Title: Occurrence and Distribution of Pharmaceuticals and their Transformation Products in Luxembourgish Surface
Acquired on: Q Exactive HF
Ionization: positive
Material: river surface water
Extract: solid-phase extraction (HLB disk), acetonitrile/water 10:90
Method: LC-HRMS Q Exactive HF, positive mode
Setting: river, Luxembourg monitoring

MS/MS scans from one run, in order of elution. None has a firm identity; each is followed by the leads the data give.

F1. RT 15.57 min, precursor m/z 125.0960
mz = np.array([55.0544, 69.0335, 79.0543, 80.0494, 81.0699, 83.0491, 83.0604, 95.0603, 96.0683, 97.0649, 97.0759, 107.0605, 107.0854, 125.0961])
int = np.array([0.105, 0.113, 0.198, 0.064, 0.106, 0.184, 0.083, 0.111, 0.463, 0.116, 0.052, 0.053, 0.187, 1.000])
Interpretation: Ion formula C8H13O+; adduct and structure open.
Peak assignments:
  55.0544 = C4H7+ (loss of C4H6O)
  69.0335 = C4H5O+ (loss of C4H8)
  79.0543 = C6H7+ (loss of C2H6O)
  81.0699 = C6H9+ (loss of C2H4O)
  83.0491 = C5H7O+ (loss of C3H6)
  97.0649 = C6H9O+ (loss of C2H4)
  107.0854 = C8H11+ (loss of H2O)
  125.0961 = C8H13O+ (precursor)

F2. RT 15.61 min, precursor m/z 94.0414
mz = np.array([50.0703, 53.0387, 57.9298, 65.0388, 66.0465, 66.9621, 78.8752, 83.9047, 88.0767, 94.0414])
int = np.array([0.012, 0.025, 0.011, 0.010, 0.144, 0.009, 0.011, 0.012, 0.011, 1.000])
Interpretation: Precursor loses CO to 66.0465. Fragments with one fitting formula: 65.0388 C5H5+, 53.0387 C4H5+.

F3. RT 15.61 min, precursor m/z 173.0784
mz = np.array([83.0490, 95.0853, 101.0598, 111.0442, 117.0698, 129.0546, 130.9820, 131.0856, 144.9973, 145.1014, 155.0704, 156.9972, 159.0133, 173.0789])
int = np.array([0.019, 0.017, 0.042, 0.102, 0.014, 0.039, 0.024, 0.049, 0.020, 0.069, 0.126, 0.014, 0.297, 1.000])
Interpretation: Tentative composition C6H14NaO4+. This ion alone may not settle the call.
